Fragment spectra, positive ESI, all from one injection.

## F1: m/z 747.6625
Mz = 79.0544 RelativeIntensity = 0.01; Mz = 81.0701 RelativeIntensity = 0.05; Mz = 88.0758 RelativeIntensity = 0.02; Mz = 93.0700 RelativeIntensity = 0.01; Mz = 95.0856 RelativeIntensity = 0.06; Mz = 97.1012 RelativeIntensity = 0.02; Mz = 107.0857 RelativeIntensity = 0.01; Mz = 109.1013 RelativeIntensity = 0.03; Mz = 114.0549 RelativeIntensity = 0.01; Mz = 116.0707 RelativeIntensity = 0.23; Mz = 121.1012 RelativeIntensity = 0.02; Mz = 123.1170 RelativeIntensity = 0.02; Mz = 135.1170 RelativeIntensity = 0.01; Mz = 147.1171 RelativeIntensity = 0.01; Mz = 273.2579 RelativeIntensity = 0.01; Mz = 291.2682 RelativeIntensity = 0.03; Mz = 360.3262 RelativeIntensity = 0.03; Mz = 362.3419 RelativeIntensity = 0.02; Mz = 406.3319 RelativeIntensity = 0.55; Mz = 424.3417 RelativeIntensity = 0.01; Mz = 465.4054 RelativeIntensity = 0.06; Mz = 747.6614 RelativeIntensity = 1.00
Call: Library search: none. Tentative formulas, best first: C46H87N2O5+ (100% of fragment height). Fragments with one fitting formula: 116.0707 C5H10NO2+, 109.1013 C8H13+, 95.0856 C7H11+, 81.0701 C6H9+. Retention 682 s.

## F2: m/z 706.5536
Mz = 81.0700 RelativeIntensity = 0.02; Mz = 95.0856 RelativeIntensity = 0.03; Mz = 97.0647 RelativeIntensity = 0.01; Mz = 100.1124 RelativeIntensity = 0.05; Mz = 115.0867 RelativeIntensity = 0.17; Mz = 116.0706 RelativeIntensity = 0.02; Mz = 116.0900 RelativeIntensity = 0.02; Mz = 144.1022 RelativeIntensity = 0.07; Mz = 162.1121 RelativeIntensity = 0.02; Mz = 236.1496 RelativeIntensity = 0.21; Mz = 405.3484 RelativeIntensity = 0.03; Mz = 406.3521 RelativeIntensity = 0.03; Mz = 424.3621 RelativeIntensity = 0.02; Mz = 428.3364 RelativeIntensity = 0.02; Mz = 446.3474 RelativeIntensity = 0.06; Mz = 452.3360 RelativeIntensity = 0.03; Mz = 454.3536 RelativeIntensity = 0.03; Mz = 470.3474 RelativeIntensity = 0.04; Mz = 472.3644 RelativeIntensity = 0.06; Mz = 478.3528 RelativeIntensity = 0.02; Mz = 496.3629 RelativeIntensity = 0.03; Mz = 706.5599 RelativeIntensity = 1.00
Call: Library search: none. No formula scored well. Fragments with one fitting formula: 144.1022 C7H14NO2+, 116.0706 C5H10NO2+, 115.0867 C5H11N2O+, 100.1124 C6H14N+, 95.0856 C7H11+, 81.0700 C6H9+. Retention 683 s.

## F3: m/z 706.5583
Mz = 81.0701 RelativeIntensity = 0.02 annotation = C6H9+; Mz = 95.0854 RelativeIntensity = 0.02 annotation = C7H11+; Mz = 100.1119 RelativeIntensity = 0.04 annotation = C6H14N+; Mz = 107.0854 RelativeIntensity = 0.02 annotation = C8H11+; Mz = 115.0867 RelativeIntensity = 0.20; Mz = 116.0705 RelativeIntensity = 0.02 annotation = C5H10NO2+; Mz = 116.0902 RelativeIntensity = 0.02; Mz = 144.1020 RelativeIntensity = 0.06 annotation = C7H14NO2+; Mz = 162.1124 RelativeIntensity = 0.03 annotation = C7H16NO3+; Mz = 236.1497 RelativeIntensity = 0.21 annotation = C10H22NO5+; Mz = 299.2577 RelativeIntensity = 0.02 annotation = C18H35O3+; Mz = 405.3470 RelativeIntensity = 0.03; Mz = 406.3502 RelativeIntensity = 0.02; Mz = 428.3360 RelativeIntensity = 0.02; Mz = 446.3477 RelativeIntensity = 0.06 annotation = C24H48NO6+; Mz = 452.3361 RelativeIntensity = 0.02; Mz = 454.3519 RelativeIntensity = 0.03; Mz = 470.3491 RelativeIntensity = 0.06 annotation = C26H48NO6+; Mz = 472.3634 RelativeIntensity = 0.06; Mz = 478.3541 RelativeIntensity = 0.02; Mz = 496.3618 RelativeIntensity = 0.03; Mz = 706.5604 RelativeIntensity = 1.00 annotation = C40H77NNaO7+ (precursor)
Call: Tentative composition C40H77NNaO7+. Retention 682 s.

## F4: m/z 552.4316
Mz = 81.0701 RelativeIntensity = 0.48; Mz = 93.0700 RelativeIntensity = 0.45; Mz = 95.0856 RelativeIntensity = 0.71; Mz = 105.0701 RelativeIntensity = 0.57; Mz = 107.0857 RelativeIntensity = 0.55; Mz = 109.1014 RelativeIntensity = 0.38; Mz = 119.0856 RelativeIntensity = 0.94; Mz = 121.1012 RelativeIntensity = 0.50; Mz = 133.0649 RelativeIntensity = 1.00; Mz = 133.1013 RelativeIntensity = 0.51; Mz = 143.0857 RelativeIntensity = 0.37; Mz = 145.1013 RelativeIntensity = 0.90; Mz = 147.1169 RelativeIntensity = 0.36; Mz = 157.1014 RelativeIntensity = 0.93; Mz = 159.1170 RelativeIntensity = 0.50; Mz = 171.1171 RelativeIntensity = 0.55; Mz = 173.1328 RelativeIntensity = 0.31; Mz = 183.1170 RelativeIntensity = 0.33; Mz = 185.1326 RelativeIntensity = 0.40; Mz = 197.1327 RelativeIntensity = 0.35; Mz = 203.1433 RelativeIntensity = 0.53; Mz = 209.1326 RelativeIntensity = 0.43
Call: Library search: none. No formula scored well. Fragments with one fitting formula: 173.1328 C13H17+, 171.1171 C13H15+, 159.1170 C12H15+, 157.1014 C12H13+, 147.1169 C11H15+, 145.1013 C11H13+, 143.0857 C11H11+, 133.1013 C10H13+, 121.1012 C9H13+, 119.0856 C9H11+, 109.1014 C8H13+, 107.0857 C8H11+, 105.0701 C8H9+, 95.0856 C7H11+, 93.0700 C7H9+, 81.0701 C6H9+. Retention 683 s.

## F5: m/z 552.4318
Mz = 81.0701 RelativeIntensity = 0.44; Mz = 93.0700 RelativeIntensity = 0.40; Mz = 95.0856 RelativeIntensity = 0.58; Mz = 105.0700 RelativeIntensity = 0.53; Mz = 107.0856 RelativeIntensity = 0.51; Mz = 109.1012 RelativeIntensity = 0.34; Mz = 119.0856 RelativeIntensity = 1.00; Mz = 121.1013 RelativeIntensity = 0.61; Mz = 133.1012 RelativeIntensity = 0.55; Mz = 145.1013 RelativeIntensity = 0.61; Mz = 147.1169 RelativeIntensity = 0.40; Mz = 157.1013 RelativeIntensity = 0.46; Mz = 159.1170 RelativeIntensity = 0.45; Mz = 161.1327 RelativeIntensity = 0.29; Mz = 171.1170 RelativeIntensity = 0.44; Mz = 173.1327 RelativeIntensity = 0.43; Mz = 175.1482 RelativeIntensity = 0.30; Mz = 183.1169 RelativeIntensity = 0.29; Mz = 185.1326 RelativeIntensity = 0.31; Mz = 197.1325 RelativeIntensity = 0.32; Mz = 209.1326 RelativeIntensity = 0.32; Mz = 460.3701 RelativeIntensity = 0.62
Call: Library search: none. Tentative formulas, best first: C38H54N3+ (100% of fragment height). Fragments with one fitting formula: 173.1327 C13H17+, 171.1170 C13H15+, 161.1327 C12H17+, 159.1170 C12H15+, 157.1013 C12H13+, 147.1169 C11H15+, 145.1013 C11H13+, 133.1012 C10H13+, 121.1013 C9H13+, 119.0856 C9H11+, 109.1012 C8H13+, 107.0856 C8H11+, 105.0700 C8H9+, 95.0856 C7H11+, 93.0700 C7H9+, 81.0701 C6H9+. Retention 677 s.

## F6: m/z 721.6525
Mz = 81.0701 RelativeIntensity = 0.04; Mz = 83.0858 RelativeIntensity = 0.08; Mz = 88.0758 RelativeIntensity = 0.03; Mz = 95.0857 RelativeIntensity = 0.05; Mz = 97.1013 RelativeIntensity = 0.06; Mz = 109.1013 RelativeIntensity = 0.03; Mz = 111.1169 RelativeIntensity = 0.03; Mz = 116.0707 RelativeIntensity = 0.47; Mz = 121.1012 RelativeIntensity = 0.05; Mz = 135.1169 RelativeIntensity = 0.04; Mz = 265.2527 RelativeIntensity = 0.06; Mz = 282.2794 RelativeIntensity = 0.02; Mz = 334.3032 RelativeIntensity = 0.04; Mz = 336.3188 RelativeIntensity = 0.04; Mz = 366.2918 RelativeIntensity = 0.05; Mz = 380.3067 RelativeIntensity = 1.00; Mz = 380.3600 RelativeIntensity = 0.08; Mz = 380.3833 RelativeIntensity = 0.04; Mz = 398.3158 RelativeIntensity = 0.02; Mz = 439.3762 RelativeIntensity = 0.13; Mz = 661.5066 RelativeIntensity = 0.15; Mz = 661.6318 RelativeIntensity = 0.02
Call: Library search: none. No formula scored well. Fragments with one fitting formula: 121.1012 C9H13+, 116.0707 C5H10NO2+, 97.1013 C7H13+, 95.0857 C7H11+, 83.0858 C6H11+. Retention 682 s.

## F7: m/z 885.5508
Mz = 91.9048 RelativeIntensity = 0.05; Mz = 157.8111 RelativeIntensity = 0.02; Mz = 286.0980 RelativeIntensity = 0.02; Mz = 440.1311 RelativeIntensity = 0.03; Mz = 473.1972 RelativeIntensity = 0.08; Mz = 475.2105 RelativeIntensity = 0.05; Mz = 547.2342 RelativeIntensity = 1.00 annotation = C33H31N4O4+; Mz = 579.2519 RelativeIntensity = 0.03; Mz = 606.2463 RelativeIntensity = 0.20 annotation = C35H34N4O6+•; Mz = 607.2543 RelativeIntensity = 0.87 annotation = C35H35N4O6+; Mz = 758.9147 RelativeIntensity = 0.03; Mz = 885.5473 RelativeIntensity = 0.27 annotation = C55H73N4O6+ (precursor)
Call: Likely formula C55H72N4O6 ([M+H]+, ion C55H73N4O6+). Retention 685 s.
Ranked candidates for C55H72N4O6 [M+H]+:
Pheophytin-b, C=Cc1c(C)c2cc3nc(c4c5[nH]c(cc6nc(cc1[nH]2)C(C=O)=C6CC)c(C)c5C(=O)C4C(=O)OC)C(CCC(=O)OCC=C(C)CCCC(C)CCCC(C)CCCC(C)C)C3C 0.57
not listed 0.43

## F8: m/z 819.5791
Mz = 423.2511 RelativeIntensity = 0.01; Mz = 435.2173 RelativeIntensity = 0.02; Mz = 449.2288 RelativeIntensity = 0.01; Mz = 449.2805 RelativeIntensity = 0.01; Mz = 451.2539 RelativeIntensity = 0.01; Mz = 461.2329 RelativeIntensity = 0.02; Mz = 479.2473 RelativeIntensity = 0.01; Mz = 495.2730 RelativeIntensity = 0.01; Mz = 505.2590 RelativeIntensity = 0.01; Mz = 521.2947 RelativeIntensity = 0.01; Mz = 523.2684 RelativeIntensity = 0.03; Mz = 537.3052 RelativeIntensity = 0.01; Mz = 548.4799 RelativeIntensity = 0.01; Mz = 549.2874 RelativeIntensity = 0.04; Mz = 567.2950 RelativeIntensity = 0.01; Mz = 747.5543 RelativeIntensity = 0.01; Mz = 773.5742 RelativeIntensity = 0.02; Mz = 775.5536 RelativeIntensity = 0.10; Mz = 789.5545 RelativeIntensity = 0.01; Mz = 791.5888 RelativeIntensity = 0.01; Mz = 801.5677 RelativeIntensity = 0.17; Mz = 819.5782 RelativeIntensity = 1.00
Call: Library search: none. No formula scored well. Mass differences fit H2O to 801.5677, CH2O2 to 773.5742. Retention 682 s.

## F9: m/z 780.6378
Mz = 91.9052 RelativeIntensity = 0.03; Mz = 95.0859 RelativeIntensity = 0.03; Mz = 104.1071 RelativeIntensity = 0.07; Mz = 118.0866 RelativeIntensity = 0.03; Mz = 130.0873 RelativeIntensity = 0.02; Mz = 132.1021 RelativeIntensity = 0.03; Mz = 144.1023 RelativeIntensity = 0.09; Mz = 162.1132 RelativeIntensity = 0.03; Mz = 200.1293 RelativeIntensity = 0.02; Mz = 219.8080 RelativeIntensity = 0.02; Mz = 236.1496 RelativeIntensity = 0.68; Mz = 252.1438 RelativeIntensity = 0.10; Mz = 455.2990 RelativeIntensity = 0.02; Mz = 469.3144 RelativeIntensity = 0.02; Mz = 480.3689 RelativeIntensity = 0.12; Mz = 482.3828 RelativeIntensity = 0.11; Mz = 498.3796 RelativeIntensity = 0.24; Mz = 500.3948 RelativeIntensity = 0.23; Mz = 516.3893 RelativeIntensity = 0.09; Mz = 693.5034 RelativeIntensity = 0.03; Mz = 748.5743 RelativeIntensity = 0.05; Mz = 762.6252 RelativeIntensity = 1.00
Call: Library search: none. No formula scored well. Mass differences fit H2O to 762.6252. Fragments with one fitting formula: 144.1023 C7H14NO2+, 104.1071 C5H14NO+. Retention 682 s.

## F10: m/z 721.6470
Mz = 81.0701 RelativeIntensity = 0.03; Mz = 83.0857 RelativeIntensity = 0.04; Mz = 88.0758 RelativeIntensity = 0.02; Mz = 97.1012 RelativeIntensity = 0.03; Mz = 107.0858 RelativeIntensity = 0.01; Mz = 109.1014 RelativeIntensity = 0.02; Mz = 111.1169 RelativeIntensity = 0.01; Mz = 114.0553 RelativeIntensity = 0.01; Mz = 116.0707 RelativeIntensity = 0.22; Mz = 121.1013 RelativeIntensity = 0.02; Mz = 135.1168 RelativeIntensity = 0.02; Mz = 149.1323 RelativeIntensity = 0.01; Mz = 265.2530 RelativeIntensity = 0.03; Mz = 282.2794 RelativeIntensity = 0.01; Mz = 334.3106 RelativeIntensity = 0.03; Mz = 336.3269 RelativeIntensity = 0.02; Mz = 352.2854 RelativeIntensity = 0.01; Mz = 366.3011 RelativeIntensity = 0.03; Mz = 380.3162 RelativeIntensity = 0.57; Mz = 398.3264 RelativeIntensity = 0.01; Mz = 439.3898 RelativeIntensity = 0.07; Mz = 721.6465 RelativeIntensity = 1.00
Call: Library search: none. Tentative formulas, best first: C44H85N2O5+ (100% of fragment height). Fragments with one fitting formula: 116.0707 C5H10NO2+, 97.1012 C7H13+, 83.0857 C6H11+. Retention 685 s.

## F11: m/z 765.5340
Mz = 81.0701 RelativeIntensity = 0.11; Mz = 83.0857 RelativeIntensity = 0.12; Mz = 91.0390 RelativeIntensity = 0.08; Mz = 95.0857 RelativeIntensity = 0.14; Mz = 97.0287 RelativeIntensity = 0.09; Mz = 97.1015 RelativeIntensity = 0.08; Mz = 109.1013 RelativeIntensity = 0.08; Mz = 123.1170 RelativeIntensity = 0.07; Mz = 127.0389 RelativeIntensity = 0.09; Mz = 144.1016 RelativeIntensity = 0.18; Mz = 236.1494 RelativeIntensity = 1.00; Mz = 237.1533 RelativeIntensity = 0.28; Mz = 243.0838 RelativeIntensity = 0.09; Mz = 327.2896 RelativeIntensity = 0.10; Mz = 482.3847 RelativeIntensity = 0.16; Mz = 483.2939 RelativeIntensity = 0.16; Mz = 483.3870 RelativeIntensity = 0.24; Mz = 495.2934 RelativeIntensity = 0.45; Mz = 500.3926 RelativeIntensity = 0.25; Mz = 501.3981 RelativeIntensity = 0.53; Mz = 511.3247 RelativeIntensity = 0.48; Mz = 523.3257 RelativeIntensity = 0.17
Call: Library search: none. No formula scored well. Fragments with one fitting formula: 123.1170 C9H15+, 109.1013 C8H13+, 97.1015 C7H13+, 97.0287 C5H5O2+, 95.0857 C7H11+, 91.0390 C3H7O3+, 83.0857 C6H11+, 81.0701 C6H9+. Retention 681 s.

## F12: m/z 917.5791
Mz = 465.2286 RelativeIntensity = 0.28; Mz = 477.2651 RelativeIntensity = 0.09; Mz = 479.2455 RelativeIntensity = 0.09; Mz = 480.2519 RelativeIntensity = 0.09; Mz = 491.2051 RelativeIntensity = 0.09; Mz = 493.2614 RelativeIntensity = 0.04; Mz = 503.2443 RelativeIntensity = 0.87; Mz = 520.2496 RelativeIntensity = 0.04 annotation = C34H34NO4+; Mz = 521.2558 RelativeIntensity = 0.29; Mz = 535.2695 RelativeIntensity = 0.05; Mz = 547.2335 RelativeIntensity = 0.18 annotation = C33H31N4O4+; Mz = 551.2674 RelativeIntensity = 0.06 annotation = C33H35N4O4+; Mz = 552.2734 RelativeIntensity = 0.31; Mz = 565.2447 RelativeIntensity = 0.81 annotation = C33H33N4O5+; Mz = 579.2606 RelativeIntensity = 0.87 annotation = C34H35N4O5+; Mz = 580.2700 RelativeIntensity = 0.10 annotation = C36H38NO6+; Mz = 606.2474 RelativeIntensity = 0.12 annotation = C37H36NO7+; Mz = 607.2561 RelativeIntensity = 0.31 annotation = C35H35N4O6+; Mz = 639.2817 RelativeIntensity = 1.00 annotation = C36H39N4O7+; Mz = 799.5514 RelativeIntensity = 0.07; Mz = 885.5535 RelativeIntensity = 0.35 annotation = C55H73N4O6+; Mz = 917.5782 RelativeIntensity = 0.72 annotation = C56H77N4O7+ (precursor)
Call: Tentative composition C56H77N4O7+. Retention 680 s.
Ranked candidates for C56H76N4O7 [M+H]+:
C=Cc1c(C)c2cc3nc(c4c5nc(cc6[nH]c(cc1[nH]2)c(C)c6CC)C(C)=C5C(=O)OC4(OC)C(=O)OC)C(CCC(=O)OCC=C(C)CCCC(C)CCCC(C)CCCC(C)C)C3C 0.27
C=Cc1c2[nH]c(c1C)C=C1N=C(C(=C(O)C(=O)OC)C3=NC(=CC4=NC(=C2)C(C)=C4CC)C(C)=C3C(=O)OC)C(CCC(=O)OCC=C(C)CCCC(C)CCCC(C)CCCC(C)C)C1C 0.04
not listed 0.69

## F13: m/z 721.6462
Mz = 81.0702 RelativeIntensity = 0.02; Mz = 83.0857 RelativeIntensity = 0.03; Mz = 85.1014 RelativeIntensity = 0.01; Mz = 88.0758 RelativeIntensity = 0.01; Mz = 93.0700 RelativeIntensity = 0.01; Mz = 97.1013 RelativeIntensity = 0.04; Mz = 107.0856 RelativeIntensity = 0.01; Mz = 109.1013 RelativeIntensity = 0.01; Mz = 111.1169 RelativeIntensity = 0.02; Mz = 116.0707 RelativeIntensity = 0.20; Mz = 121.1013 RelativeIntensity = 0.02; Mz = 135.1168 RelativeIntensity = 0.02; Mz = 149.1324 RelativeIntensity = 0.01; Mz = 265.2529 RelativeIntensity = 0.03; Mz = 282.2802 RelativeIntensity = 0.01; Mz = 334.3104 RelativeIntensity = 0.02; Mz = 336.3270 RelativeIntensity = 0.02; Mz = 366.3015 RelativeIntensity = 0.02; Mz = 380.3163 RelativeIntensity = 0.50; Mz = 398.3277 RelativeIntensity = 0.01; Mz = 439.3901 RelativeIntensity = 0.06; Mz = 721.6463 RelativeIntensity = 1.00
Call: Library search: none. Tentative formulas, best first: C44H85N2O5+ (100% of fragment height). Fragments with one fitting formula: 116.0707 C5H10NO2+, 97.1013 C7H13+, 83.0857 C6H11+. Retention 676 s.

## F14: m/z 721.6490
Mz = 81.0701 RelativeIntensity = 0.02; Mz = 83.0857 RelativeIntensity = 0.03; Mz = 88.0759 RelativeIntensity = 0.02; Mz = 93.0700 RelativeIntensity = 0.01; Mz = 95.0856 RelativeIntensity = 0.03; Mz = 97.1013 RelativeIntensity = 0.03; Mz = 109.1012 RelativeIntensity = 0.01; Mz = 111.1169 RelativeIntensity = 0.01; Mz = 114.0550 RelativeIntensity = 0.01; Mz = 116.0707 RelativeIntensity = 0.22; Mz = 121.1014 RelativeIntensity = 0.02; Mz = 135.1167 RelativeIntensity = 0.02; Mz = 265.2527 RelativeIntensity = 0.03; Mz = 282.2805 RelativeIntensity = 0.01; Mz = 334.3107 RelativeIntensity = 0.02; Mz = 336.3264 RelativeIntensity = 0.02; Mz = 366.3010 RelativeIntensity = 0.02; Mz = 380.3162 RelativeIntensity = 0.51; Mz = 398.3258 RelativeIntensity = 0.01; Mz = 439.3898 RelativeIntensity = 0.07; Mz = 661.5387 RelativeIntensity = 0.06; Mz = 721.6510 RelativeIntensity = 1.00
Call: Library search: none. Tentative formulas, best first: C44H85N2O5+ (94% of fragment height). Fragments with one fitting formula: 116.0707 C5H10NO2+, 97.1013 C7H13+, 95.0856 C7H11+, 83.0857 C6H11+. Retention 681 s.

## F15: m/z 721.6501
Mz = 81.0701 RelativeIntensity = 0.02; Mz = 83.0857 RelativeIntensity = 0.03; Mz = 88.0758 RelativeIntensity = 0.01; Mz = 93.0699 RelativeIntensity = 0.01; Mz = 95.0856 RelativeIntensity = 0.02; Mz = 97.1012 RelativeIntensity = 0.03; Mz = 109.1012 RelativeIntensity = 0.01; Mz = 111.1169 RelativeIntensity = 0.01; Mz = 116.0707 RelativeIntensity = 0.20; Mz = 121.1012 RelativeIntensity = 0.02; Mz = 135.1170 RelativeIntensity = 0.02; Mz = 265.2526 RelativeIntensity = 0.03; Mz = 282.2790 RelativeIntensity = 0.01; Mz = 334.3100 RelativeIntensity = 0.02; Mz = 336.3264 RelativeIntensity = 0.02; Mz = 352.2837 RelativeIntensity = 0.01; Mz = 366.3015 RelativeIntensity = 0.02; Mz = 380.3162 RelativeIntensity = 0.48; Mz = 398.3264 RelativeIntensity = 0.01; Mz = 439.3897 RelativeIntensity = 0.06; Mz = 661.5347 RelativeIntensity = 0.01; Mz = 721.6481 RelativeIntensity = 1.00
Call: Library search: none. No formula scored well. Fragments with one fitting formula: 116.0707 C5H10NO2+, 97.1012 C7H13+, 83.0857 C6H11+. Retention 684 s.

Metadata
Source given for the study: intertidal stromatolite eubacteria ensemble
Instrument: Q Exactive
Study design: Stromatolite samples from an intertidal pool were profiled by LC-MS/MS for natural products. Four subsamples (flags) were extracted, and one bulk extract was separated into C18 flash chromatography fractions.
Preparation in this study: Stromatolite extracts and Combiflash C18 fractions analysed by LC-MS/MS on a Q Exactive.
Sample metadata: setting: intertidal pool; flag: 7; material: stromatolite
Dataset: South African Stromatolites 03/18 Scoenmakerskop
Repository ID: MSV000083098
